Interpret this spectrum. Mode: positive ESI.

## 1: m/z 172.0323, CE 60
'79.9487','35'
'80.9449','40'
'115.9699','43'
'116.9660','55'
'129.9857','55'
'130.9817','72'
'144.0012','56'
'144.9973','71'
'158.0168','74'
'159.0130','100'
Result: Likely inorganic or metal-containing ion. Observed at 13.4 min.

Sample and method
Sample origin: Quercus ilex
Instrument: Thermo Q Exactive Orbitrap
Method: positive mode
Material: leaf
Time: day 12
Treatment: control (watered, not inoculated)
Sample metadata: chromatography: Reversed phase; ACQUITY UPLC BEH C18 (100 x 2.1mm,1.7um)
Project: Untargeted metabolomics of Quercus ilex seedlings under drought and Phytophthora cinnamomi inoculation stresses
